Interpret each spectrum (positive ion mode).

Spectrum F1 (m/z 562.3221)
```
#1 (365.2323 100) C21H33O5+
#2 (133.1013 41) C10H13+
#3 (291.1956 40) C18H27O3+
#4 (81.0706 34) C6H9+
#5 (109.1016 30) C8H13+
#6 (67.0551 29) C5H7+
#7 (253.1435 28) C14H21O4+
#8 (271.1541 26) C14H23O5+
#9 (91.0548 25) C7H7+
#10 (105.0704 24) C8H9+
#11 (107.0859 22) C8H11+
#12 (93.0704 21) C7H9+
#13 (79.0549 21) C6H7+
#14 (273.1852 18) C18H25O2+
```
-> Ion C27H48NO11+, likely [M+NH4]+ of C27H44O11; structure open. (p = 0.83). CE 27.5.

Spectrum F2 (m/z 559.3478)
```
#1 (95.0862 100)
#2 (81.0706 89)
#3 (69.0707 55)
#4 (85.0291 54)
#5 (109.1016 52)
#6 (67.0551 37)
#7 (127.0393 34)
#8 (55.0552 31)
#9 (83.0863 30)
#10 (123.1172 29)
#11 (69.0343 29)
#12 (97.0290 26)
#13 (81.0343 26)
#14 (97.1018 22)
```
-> By mass alone: 127.0393 C6H7O3+, 123.1172 C9H15+, 109.1016 C8H13+, 97.1018 C7H13+, 97.0290 C5H5O2+, 95.0862 C7H11+, 85.0291 C4H5O2+, 83.0863 C6H11+, 81.0706 C6H9+, 81.0343 C5H5O+. CE 27.5.

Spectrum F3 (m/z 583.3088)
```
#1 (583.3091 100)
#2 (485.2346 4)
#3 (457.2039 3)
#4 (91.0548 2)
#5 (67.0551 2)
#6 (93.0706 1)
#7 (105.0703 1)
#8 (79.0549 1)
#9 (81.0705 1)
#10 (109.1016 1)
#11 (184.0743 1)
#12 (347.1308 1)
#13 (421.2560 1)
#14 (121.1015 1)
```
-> Mass differences fit C6H10O5 to 421.2560. By mass alone: 121.1015 C9H13+, 109.1016 C8H13+, 105.0703 C8H9+, 93.0706 C7H9+, 91.0548 C7H7+, 81.0705 C6H9+, 79.0549 C6H7+. CE 27.5.

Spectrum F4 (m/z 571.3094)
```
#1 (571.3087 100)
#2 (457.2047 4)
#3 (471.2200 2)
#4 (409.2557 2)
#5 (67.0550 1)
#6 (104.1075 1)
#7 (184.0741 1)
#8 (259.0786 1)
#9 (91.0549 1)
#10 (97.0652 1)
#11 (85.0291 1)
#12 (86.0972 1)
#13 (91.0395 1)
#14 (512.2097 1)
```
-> By mass alone: 104.1075 C5H14NO+, 97.0652 C6H9O+, 91.0549 C7H7+, 91.0395 C3H7O3+, 86.0972 C5H12N+, 85.0291 C4H5O2+, 67.0550 C5H7+. CE 27.5.

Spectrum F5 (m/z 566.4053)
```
#1 (275.2007 100) C18H27O2+
#2 (307.2268 72) C19H31O3+
#3 (81.0706 30) C6H9+
#4 (105.0703 26) C8H9+
#5 (119.0859 25) C9H11+
#6 (93.0705 25) C7H9+
#7 (83.0862 24) C6H11+
#8 (163.1119 24) C11H15O+
#9 (95.0497 24) C6H7O+
#10 (91.0548 24) C7H7+
#11 (145.1012 23) C11H13+
#12 (79.0549 22) C6H7+
#13 (55.0551 21) C4H7+
#14 (67.0551 21) C5H7+
```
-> Ion formula probably C32H56NO7+. (p = 0.83). CE 27.5.

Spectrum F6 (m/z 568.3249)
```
#1 (184.0734 100) C5H15NO4P+
#2 (104.1075 98) C5H14NO+
#3 (86.0971 54) C5H12N+
#4 (125.0001 31) C2H6O4P+
#5 (568.3250 20) C26H51NO10P+ precursor
#6 (60.0816 18) C3H10N+
#7 (550.3142 16) C26H49NO9P+ loss of H2O
#8 (452.2415 10) C20H39NO8P+
#9 (532.3036 9) C26H47NO8P+ loss of 2 H2O
#10 (71.0738 6)
#11 (412.2095 5) C17H35NO8P+
```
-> Tentatively the lipid PC 18:1;O2 (C26H50NO10P, [M+H]+). (p = 0.81). CE 27.5.

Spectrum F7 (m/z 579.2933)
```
#1 (155.0105 100) C3H8O5P+
#2 (98.9847 98) H4O4P+
#3 (337.2737 82) C21H37O3+
#4 (81.0706 51) C6H9+
#5 (95.0861 48) C7H11+
#6 (67.0551 46) C5H7+
#7 (263.2371 29) C18H31O+
#8 (109.1016 19) C8H13+
#9 (93.0705 17) C7H9+
#10 (245.2266 17) C18H29+
#11 (79.0549 15) C6H7+
#12 (317.0634 14) C9H18O10P+
#13 (69.0707 13) C5H9+
#14 (55.0552 11) C4H7+
```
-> Ion formula probably C27H48O11P+. Likely class: Glycerophospholipids. (p = 0.81). CE 27.5.

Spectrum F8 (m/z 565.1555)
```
#1 (271.0602 100) C15H11O5+
#2 (153.0183 4) C7H5O4+
```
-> Tentatively Apiin, O=c1cc(-c2ccc(O)cc2)oc2cc(OC3OC(CO)C(O)C(O)C3OC3OCC(O)(CO)C3O)cc(O)c12 or a related isomer (C26H28O14, [M+H]+). Likely class: Flavonoids. (p = 0.52). CE 27.5.
Chance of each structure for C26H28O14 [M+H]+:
Apiin, O=c1cc(-c2ccc(O)cc2)oc2cc(OC3OC(CO)C(O)C(O)C3OC3OCC(O)(CO)C3O)cc(O)c12, p=36%
none of these, p=64%

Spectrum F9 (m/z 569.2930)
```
#1 (569.2931 100) C27H46NaO11+ precursor
#2 (457.2061 2) C20H34NaO10+
#3 (407.2403 2) C21H36NaO6+
#4 (471.2202 2) C21H36NaO10+ loss of C6H10O
#5 (203.0528 1) C6H12NaO6+
#6 (259.0793 1) C9H16NaO7+
#7 (331.1007 1) C12H20NaO9+
#8 (487.2136 1)
#9 (185.0421 1) C6H10NaO5+
```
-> Ion C27H46NaO11+, likely [M+Na]+ of C27H46O11; structure open. (p = 0.90). CE 27.5.

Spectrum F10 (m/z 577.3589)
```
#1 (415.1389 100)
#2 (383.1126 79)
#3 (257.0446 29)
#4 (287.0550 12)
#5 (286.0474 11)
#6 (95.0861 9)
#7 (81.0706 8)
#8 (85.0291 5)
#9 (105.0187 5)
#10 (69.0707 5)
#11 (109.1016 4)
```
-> By mass alone: 105.0187 C3H5O4+, 95.0861 C7H11+, 85.0291 C4H5O2+, 81.0706 C6H9+. CE 27.5.

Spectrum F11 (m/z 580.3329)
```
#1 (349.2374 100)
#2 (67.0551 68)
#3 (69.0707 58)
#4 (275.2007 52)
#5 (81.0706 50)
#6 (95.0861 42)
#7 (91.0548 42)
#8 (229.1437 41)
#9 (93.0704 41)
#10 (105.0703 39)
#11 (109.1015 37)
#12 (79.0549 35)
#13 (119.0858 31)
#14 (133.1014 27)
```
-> By mass alone: 133.1014 C10H13+, 119.0858 C9H11+, 109.1015 C8H13+, 105.0703 C8H9+, 95.0861 C7H11+, 93.0704 C7H9+, 91.0548 C7H7+, 81.0706 C6H9+, 79.0549 C6H7+. CE 27.5.

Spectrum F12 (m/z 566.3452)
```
#1 (184.0734 100) C5H15NO4P+
#2 (104.1074 42) C5H14NO+
#3 (86.0971 38) C5H12N+
#4 (125.0001 24) C2H6O4P+
#5 (60.0816 11) C3H10N+
#6 (566.3468 10) C27H53NO9P+ precursor
#7 (466.2568 5) C21H41NO8P+
#8 (71.0738 4)
#9 (98.9846 4) H4O4P+
```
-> Tentatively the lipid PC 19:1;O (C27H52NO9P, [M+H]+). (p = 0.87). CE 27.5.

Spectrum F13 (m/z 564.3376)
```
#1 (349.2373 100)
#2 (275.2006 39) C18H27O2+
#3 (107.0859 34) C8H11+
#4 (81.0705 33) C6H9+
#5 (67.0551 33) C5H7+
#6 (91.0548 29) C7H7+
#7 (79.0549 28) C6H7+
#8 (93.0704 28) C7H9+
#9 (105.0703 26) C8H9+
#10 (269.1748 25) C15H25O4+
#11 (69.0706 23) C5H9+
#12 (95.0862 19) C7H11+
#13 (55.0551 19) C4H7+
#14 (119.0857 18) C9H11+
```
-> Ion C27H50NO11+, likely [M+NH4]+ of C27H46O11; structure open. (p = 0.96). CE 27.5.

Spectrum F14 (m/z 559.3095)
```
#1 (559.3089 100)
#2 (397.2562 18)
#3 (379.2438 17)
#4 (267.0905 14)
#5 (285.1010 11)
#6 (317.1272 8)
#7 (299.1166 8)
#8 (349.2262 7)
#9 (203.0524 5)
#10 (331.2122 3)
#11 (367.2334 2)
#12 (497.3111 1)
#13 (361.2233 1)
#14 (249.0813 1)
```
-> Unknown. CE 27.5.

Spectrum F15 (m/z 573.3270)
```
#1 (95.0497 100) C6H7O+
#2 (81.0706 58) C6H9+
#3 (307.2632 55) C20H35O2+
#4 (95.0861 45) C7H11+
#5 (85.0290 41) C4H5O2+
#6 (289.2526 31) C20H33O+
#7 (109.1016 30) C8H13+
#8 (93.0705 27) C7H9+
#9 (67.0551 27) C5H7+
#10 (69.0707 26) C5H9+
#11 (127.0391 23) C6H7O3+
#12 (105.0703 22) C8H9+
#13 (69.0343 22) C4H5O+
#14 (107.0859 22) C8H11+
```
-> Ion C29H49O11+, likely [M+H]+ of C29H48O11; structure open. (p = 0.88). CE 27.5.

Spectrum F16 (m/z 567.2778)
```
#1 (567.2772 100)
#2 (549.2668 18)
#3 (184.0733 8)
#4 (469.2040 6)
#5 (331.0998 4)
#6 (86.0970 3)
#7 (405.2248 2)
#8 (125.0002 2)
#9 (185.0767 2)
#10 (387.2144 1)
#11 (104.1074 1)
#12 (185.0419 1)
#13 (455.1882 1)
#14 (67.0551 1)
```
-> By mass alone: 104.1074 C5H14NO+, 86.0970 C5H12N+. CE 27.5.

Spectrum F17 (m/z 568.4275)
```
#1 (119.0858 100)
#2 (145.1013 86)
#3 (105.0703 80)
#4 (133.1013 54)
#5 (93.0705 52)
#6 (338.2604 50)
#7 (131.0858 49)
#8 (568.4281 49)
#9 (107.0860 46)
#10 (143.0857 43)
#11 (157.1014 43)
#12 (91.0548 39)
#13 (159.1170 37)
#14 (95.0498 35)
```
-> By mass alone: 159.1170 C12H15+, 157.1014 C12H13+, 145.1013 C11H13+, 143.0857 C11H11+, 133.1013 C10H13+, 131.0858 C10H11+, 119.0858 C9H11+, 107.0860 C8H11+, 105.0703 C8H9+, 95.0498 C6H7O+, 93.0705 C7H9+, 91.0548 C7H7+. Candidate ion formulas, none certain: C36H59NO2P+, score 0.12. CE 27.5.

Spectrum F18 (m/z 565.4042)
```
#1 (565.4041 100) C40H53O2+ precursor
#2 (119.0858 88) C9H11+
#3 (121.1015 71) C9H13+
#4 (145.1014 71) C11H13+
#5 (105.0704 69) C8H9+
#6 (93.0705 50) C7H9+
#7 (157.1013 49) C12H13+
#8 (133.1015 48) C10H13+
#9 (107.0860 47) C8H11+
#10 (233.1537 44) C15H21O2+
#11 (81.0706 40) C6H9+
#12 (91.0550 37) C7H7+
#13 (109.1017 34) C8H13+
#14 (143.0856 33) C11H11+
```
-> Tentatively CC(C#CC1=C(C)CC(O)CC1(C)C)=CC=CC(C)=CC=CC=C(C)C=CC=C(C)C#CC1C(C)=CC(O)CC1(C)C or a related isomer (C40H52O2, [M+H]+). Likely class: Prenol lipids. (p = 0.51). CE 27.5.
Chance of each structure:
violaxanthin, CC(C=CC=C(C)C=CC12OC1(C)CC(O)CC2(C)C)=CC=CC=C(C)C=CC=C(C)C=CC12OC1(C)CC(O)CC2(C)C as [M+H-2H2O]+, p=5%
CC(C#CC1=C(C)CC(O)CC1(C)C)=CC=CC(C)=CC=CC=C(C)C=CC=C(C)C#CC1C(C)=CC(O)CC1(C)C as [M+H]+, p=5%
none of these, p=90%

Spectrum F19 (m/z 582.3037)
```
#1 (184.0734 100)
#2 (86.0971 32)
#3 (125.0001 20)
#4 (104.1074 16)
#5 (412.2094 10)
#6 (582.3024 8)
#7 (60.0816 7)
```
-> Candidate ion formulas, none certain: C26H49NO11P+, score 0.58; C31H45NNaO8+, score 0.34. Assuming C26H49NO11P+: peaks explained: 412.2094 C17H35NO8P+, 184.0734 C5H15NO4P+, 125.0001 C2H6O4P+, 104.1074 C5H14NO+, 86.0971 C5H12N+, 60.0816 C3H10N+. CE 27.5.

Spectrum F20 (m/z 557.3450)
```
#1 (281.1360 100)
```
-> No annotation. CE 27.5.

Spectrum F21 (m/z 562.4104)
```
#1 (307.2270 100) C19H31O3+
#2 (275.2007 90) C18H27O2+
#3 (207.1380 90) C13H19O2+
#4 (93.0704 71) C7H9+
#5 (239.1644 63) C14H23O3+
#6 (147.1168 56) C11H15+
#7 (81.0706 52) C6H9+
#8 (79.0549 50) C6H7+
#9 (105.0704 47) C8H9+
#10 (91.0549 45) C7H7+
#11 (67.0551 40) C5H7+
#12 (97.0654 36) C6H9O+
#13 (171.1164 31) C13H15+
#14 (119.0858 29) C9H11+
```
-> Ion formula probably C33H56NO6+. (p = 0.83). CE 27.5.

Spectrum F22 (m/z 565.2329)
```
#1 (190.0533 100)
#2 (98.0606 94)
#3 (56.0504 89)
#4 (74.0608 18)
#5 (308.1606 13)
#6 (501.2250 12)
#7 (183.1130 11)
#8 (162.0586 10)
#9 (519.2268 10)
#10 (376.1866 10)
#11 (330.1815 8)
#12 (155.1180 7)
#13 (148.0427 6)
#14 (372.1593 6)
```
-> By mass alone: 155.1180 C8H15N2O+, 98.0606 C5H8NO+. CE 27.5.

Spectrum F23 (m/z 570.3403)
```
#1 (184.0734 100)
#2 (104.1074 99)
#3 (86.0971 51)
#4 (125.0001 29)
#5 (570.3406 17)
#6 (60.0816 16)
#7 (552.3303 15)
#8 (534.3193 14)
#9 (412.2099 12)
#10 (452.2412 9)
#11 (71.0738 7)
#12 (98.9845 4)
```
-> Mass differences fit H2O to 552.3303. Candidate ion formulas, none certain: C31H49NNaO7+, score 0.66. Top candidate: [M+Na]+ of C31H49NO7. Assuming C31H49NNaO7+: fragment formulas: 552.3303 C31H47NNaO6+, 452.2412 C25H35NNaO5+, 412.2099 C22H31NNaO5+, 184.0734 C10H11NNaO+, 104.1074 C5H14NO+, 86.0971 C5H12N+, 60.0816 C3H10N+. CE 27.5.

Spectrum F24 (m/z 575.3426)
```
#1 (81.0706 100) C6H9+
#2 (95.0861 87) C7H11+
#3 (109.1016 51) C8H13+
#4 (85.0291 48) C4H5O2+
#5 (93.0705 45) C7H9+
#6 (67.0551 44) C5H7+
#7 (69.0707 38) C5H9+
#8 (149.1326 34) C11H17+
#9 (107.0860 32) C8H11+
#10 (69.0343 31) C4H5O+
#11 (127.0391 30) C6H7O3+
#12 (123.1172 28) C9H15+
#13 (121.1013 28) C9H13+
#14 (291.2682 26) C20H35O+
```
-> Ion C29H51O11+, likely [M+H]+ of C29H50O11; structure open. Likely class: Prenol lipids. (p = 0.87). CE 27.5.

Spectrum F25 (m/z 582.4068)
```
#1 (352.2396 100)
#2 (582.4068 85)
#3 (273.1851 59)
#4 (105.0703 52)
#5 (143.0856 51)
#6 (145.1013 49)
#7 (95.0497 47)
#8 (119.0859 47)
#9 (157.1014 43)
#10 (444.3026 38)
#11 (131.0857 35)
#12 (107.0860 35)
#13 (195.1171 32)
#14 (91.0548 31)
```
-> By mass alone: 157.1014 C12H13+, 145.1013 C11H13+, 143.0856 C11H11+, 131.0857 C10H11+, 119.0859 C9H11+, 107.0860 C8H11+, 105.0703 C8H9+, 95.0497 C6H7O+, 91.0548 C7H7+. CE 27.5.

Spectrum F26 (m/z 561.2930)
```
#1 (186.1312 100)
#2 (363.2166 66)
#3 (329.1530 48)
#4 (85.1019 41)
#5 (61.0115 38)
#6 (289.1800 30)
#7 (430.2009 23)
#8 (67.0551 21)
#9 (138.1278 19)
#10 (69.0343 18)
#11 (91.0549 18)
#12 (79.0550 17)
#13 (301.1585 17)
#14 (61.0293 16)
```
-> By mass alone: 138.1278 C9H16N+, 91.0549 C7H7+, 85.1019 C6H13+, 79.0550 C6H7+. CE 27.5.

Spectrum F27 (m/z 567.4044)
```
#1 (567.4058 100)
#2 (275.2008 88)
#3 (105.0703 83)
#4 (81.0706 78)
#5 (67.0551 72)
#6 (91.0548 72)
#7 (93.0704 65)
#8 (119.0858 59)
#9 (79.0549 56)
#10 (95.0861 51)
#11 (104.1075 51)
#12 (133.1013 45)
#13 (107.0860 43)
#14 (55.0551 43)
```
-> By mass alone: 133.1013 C10H13+, 119.0858 C9H11+, 107.0860 C8H11+, 105.0703 C8H9+, 104.1075 C5H14NO+, 95.0861 C7H11+, 93.0704 C7H9+, 91.0548 C7H7+, 81.0706 C6H9+, 79.0549 C6H7+. CE 27.5.

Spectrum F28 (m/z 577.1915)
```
#1 (415.1387 100) C22H23O8+
#2 (383.1124 62)
#3 (287.0549 41) C15H11O6+
#4 (257.0446 15) C14H9O5+
#5 (286.0471 9)
```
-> Ion C28H33O13+, likely [M+H]+ of C28H32O13; structure open. Likely class: Flavonoids. (p = 0.71). CE 27.5.

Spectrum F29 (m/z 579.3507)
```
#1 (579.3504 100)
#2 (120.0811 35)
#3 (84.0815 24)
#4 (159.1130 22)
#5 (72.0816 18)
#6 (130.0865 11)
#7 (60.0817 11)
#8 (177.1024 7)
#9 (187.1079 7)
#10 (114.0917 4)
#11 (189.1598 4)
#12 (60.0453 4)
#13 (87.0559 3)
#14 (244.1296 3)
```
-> By mass alone: 159.1130 C7H15N2O2+, 130.0865 C6H12NO2+, 120.0811 C8H10N+, 114.0917 C6H12NO+, 87.0559 C3H7N2O+, 84.0815 C5H10N+. CE 27.5.

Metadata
Species named by the depositors: Boehmeria nivea
Instrument: Q Exactive
Dataset: Reference metabolome of Boehmeria nivea, several tissues, redundant spectra removed
